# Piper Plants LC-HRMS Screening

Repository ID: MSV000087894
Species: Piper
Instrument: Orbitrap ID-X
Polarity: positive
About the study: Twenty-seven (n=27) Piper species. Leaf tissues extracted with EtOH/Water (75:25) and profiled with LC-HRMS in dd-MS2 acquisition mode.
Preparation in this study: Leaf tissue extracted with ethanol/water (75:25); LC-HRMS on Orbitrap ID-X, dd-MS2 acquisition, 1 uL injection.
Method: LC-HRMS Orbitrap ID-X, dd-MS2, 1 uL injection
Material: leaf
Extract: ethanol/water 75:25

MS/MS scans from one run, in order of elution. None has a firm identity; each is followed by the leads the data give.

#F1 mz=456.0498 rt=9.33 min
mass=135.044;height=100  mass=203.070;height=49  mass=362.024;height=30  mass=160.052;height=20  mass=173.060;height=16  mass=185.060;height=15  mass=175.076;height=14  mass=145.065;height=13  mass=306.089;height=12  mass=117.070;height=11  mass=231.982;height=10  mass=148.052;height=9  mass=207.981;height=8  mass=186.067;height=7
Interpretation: Reads as calcium adduct ion (CaC18H21O9Cl+). Confidence 0.52.

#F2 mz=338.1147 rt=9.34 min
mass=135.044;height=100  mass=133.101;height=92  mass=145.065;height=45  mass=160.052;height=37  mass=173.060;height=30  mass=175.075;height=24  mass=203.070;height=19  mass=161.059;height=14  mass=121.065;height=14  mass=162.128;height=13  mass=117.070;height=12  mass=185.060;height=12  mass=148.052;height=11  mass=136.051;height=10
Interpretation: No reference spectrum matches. Formula candidates: C16H21NO5P+ 0.40; C18H16N3O4+ 0.10. By mass alone: 162.128 C11H16N+, 133.101 C10H13+, 121.065 C8H9O+, 117.070 C9H9+.

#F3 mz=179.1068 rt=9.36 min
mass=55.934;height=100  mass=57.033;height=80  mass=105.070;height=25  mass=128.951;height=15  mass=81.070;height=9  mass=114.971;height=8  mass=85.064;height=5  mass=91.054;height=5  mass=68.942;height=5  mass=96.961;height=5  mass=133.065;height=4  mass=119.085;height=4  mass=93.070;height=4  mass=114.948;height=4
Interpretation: Likely formula C11H14O2 ([M+H]+, ion C11H15O2+). Some main peaks are unassigned, so the spectrum may be mixed.

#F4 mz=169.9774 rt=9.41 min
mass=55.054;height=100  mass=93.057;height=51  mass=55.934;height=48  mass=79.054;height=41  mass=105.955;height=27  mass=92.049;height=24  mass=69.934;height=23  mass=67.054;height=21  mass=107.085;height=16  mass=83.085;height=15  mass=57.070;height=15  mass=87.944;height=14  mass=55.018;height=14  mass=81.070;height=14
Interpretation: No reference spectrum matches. Formula: undetermined.

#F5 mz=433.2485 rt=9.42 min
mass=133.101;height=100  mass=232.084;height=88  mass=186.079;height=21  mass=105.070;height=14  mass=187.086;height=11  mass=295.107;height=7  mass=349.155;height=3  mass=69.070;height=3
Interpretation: Best ion formula, uncertain: C27H33N2O3+. Confidence 0.53.
Fragment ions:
  m/z 105.070 C8H9+
  m/z 133.101 C10H13+
  m/z 186.079 C11H10N2O+•
  m/z 187.086 C11H11N2O+
  m/z 232.084 C12H12N2O3+•
  m/z 295.107 C17H15N2O3+

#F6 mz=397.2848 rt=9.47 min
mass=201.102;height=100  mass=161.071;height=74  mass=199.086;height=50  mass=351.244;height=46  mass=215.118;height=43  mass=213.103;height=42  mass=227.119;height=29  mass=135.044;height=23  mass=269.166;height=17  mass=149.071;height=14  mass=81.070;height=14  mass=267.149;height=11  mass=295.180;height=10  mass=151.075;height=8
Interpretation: Best ion formula, uncertain: C25H37N2O2+. Confidence 0.69.
Fragment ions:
  m/z 81.070 C6H9+
  m/z 135.044 C8H7O2+
  m/z 149.071 C8H9N2O+
  m/z 151.075 C9H11O2+
  m/z 161.071 C9H9N2O+
  m/z 199.086 C12H11N2O+
  m/z 201.102 C12H13N2O+
  m/z 213.103 C13H13N2O+
  m/z 215.118 C13H15N2O+
  m/z 267.149 C17H19N2O+
  m/z 295.180 C19H23N2O+
  m/z 351.244 C23H31N2O+ (C2H6O lost)

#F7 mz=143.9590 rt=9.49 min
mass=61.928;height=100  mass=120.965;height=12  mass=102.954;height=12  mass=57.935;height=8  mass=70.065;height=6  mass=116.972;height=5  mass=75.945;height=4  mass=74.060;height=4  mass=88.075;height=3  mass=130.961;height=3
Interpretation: Likely inorganic or metal-containing ion. Confidence 0.80.

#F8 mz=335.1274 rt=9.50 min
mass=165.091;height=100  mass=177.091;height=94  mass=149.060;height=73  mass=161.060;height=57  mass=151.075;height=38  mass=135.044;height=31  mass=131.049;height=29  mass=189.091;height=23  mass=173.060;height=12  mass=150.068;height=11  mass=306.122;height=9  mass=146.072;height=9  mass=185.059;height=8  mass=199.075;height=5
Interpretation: Best ion formula, uncertain: C21H19O4+. Confidence 0.89.
Fragment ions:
  m/z 131.049 C9H7O+
  m/z 135.044 C8H7O2+
  m/z 149.060 C9H9O2+
  m/z 150.068 C9H10O2+•
  m/z 151.075 C9H11O2+
  m/z 161.060 C10H9O2+
  m/z 165.091 C10H13O2+
  m/z 173.060 C11H9O2+
  m/z 177.091 C11H13O2+
  m/z 185.059 C12H9O2+
  m/z 189.091 C12H13O2+
  m/z 199.075 C13H11O2+

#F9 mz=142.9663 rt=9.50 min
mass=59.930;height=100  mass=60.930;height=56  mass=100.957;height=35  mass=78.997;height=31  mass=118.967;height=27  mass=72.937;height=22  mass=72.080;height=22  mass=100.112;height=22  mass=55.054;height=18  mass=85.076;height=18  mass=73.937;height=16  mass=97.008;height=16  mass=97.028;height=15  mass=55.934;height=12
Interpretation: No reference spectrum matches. Formula: undetermined. Losses from the precursor: C2H2O to 100.957.

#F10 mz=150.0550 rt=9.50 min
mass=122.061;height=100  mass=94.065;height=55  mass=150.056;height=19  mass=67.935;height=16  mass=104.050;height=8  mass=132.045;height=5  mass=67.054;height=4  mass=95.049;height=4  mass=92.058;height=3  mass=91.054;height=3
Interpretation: The ion is C8H8NO2+. This scan alone may not settle the call. Confidence 0.96.
Fragment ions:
  m/z 94.065 C6H8N+ (C2O2 lost)
  m/z 104.050 C7H6N+ (CH2O2 lost)
  m/z 122.061 C7H8NO+ (CO lost)
  m/z 132.045 C8H6NO+ (H2O lost)
  m/z 150.056 precursor

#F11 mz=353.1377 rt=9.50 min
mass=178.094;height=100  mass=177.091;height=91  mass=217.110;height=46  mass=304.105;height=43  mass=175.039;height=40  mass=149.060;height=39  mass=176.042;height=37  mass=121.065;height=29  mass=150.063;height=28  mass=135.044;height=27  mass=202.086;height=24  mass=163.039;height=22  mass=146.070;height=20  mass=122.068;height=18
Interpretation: Likely formula C21H20O5 ([M+H]+, ion C21H21O5+). Some main peaks are unassigned, so the spectrum may be mixed.

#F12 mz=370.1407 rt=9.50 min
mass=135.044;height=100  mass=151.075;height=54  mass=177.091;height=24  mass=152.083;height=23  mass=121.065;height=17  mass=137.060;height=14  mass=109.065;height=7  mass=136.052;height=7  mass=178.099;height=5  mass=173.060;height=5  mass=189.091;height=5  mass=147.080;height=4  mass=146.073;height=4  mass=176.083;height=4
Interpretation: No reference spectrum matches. Formula candidates: C16H21FN3O6+ 0.75. If right, neutral C16H20FN3O6, [M+H]+. Assuming C16H21FN3O6+: fragments: 178.099 C6H13FN3O2+, 176.083 C6H11FN3O2+, 152.083 C4H11FN3O2+, 146.073 C5H9FN3O+, 136.052 C3H7FN3O2+, 121.065 C8H9O+, 109.065 C7H9O+.

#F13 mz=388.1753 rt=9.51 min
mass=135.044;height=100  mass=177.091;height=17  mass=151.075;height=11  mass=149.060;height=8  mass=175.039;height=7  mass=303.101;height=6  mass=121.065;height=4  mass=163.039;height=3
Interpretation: [M+NH4]+ of C21H22O6; best candidate, uncertain: Kusunokinin, COc1ccc(CC2COC(=O)C2Cc2ccc3c(c2)OCO3)cc1OC. Class: Furanoid lignans. Confidence 0.54.
Candidates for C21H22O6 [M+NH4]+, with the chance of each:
  Kusunokinin, COc1ccc(CC2COC(=O)C2Cc2ccc3c(c2)OCO3)cc1OC 54%
  not listed 46%
Fragment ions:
  m/z 121.065 C8H9O+
  m/z 135.044 C8H7O2+
  m/z 149.060 C9H9O2+
  m/z 151.075 C9H11O2+
  m/z 175.039 C10H7O3+
  m/z 177.091 C11H13O2+
  m/z 303.101 C20H15O3+ (CH11NO3 lost)

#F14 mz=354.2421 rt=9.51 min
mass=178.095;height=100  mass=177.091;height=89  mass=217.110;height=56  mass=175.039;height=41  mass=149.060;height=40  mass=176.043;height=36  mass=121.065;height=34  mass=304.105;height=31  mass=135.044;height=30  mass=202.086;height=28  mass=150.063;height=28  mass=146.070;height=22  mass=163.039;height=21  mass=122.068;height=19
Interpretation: Best ion formula, uncertain: C23H32NO2+. Some main peaks are unassigned, so the spectrum may be mixed.

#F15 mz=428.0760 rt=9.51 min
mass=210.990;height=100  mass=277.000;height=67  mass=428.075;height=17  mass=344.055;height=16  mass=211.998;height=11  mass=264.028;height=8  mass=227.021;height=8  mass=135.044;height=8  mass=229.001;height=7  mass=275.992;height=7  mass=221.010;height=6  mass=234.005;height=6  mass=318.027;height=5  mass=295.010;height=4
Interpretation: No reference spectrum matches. Formula candidates: C16H18N3O9S+ 0.78. If right, neutral C16H17N3O9S, [M+H]+. Assuming C16H18N3O9S+: fragments: 318.027 C11H12NO8S+, 277.000 C9H9O8S+, 275.992 C7H6N3O7S+, 229.001 C5H9O8S+, 221.010 C7H9O6S+, 210.990 C5H7O7S+, 135.044 C8H7O2+.

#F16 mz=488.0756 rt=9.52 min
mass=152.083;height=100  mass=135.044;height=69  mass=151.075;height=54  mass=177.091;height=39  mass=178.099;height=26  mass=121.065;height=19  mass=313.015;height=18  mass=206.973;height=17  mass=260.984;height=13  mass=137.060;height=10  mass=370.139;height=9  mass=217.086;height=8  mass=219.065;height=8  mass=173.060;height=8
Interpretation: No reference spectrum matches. Formula candidates: C21H18N3O9S+ 0.40. By mass alone: 121.065 C8H9O+.

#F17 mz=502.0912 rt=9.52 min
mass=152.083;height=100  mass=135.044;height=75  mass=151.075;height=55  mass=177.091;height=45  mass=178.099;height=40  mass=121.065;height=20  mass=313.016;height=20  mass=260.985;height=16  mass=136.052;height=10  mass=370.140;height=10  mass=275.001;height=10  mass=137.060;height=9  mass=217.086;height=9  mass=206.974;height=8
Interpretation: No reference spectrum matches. Formula candidates: C22H20N3O9S+ 0.24. By mass alone: 151.075 C9H11O2+, 121.065 C8H9O+.

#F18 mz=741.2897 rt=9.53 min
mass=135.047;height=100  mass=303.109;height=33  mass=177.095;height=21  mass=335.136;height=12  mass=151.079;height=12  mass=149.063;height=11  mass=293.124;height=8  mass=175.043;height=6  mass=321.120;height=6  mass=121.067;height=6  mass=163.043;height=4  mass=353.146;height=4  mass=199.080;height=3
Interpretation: Best ion formula, uncertain: C42H45O12+. This ion alone may not settle the call. Some main peaks are unassigned, so the spectrum may be mixed.

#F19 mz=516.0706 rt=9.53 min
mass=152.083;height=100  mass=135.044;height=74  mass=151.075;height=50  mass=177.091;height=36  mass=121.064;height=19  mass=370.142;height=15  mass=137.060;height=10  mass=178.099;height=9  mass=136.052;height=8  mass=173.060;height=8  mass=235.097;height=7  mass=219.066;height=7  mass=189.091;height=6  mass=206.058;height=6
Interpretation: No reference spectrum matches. Formula: undetermined. By mass alone: 137.060 C8H9O2+, 121.064 C8H9O+.

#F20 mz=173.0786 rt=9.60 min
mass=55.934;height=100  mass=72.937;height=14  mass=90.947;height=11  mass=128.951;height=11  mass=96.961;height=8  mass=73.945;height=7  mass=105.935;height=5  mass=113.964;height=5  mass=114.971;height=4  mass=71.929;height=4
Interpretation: Likely inorganic or metal-containing ion. Confidence 0.80.

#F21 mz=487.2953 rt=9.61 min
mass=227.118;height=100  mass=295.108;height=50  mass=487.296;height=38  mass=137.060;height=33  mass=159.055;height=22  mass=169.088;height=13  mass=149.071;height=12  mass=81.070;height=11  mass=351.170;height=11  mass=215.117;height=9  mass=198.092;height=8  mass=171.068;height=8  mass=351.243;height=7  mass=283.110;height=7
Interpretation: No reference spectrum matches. Formula: undetermined. By mass alone: 137.060 C8H9O2+, 81.070 C6H9+.

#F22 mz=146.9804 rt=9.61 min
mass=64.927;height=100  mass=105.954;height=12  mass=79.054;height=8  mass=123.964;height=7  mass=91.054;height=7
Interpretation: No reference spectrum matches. Formula: undetermined.

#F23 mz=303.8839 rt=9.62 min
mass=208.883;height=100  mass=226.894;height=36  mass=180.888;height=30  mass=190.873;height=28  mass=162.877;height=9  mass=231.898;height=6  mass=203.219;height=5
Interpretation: Likely inorganic or metal-containing ion. Confidence 0.80.

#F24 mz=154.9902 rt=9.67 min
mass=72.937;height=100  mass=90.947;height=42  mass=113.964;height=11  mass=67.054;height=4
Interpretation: Likely inorganic or metal-containing ion. Confidence 0.80.

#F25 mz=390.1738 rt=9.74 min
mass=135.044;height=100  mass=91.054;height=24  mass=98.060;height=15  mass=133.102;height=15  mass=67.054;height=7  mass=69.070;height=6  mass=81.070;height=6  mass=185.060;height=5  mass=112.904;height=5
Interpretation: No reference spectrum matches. Formula: undetermined. By mass alone: 98.060 C5H8NO+, 91.054 C7H7+, 81.070 C6H9+, 69.070 C5H9+, 67.054 C5H7+.

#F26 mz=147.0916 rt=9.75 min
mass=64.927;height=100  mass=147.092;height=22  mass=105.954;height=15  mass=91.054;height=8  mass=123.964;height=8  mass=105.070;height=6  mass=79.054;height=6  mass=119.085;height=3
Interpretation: Best ion formula, uncertain: C9H11N2+. This spectrum alone may not be enough to confirm it. Some main peaks are unassigned, so the spectrum may be mixed.

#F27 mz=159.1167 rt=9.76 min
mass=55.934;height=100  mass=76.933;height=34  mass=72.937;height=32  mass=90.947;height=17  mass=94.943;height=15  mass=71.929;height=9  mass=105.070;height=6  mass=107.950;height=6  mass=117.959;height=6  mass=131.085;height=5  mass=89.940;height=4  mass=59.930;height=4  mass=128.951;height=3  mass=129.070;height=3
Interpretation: Likely inorganic or metal-containing ion. Confidence 0.80.

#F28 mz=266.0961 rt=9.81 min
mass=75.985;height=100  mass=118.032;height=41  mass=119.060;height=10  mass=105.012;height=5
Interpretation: Best ion formula, uncertain: C12H16N3O2S+. Confidence 0.78.
Fragment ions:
  m/z 75.985 CH2NOS+
  m/z 105.012 C2H5N2OS+
  m/z 118.032 C4H8NOS+
  m/z 119.060 C7H7N2+

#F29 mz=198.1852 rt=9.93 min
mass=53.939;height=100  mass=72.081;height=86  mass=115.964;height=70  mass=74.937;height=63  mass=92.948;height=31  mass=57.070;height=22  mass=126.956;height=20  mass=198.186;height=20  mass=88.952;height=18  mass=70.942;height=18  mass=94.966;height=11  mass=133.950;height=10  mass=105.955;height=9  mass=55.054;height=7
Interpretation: Likely formula C12H23NO ([M+H]+, ion C12H24NO+). Some main peaks are unassigned, so the spectrum may be mixed.
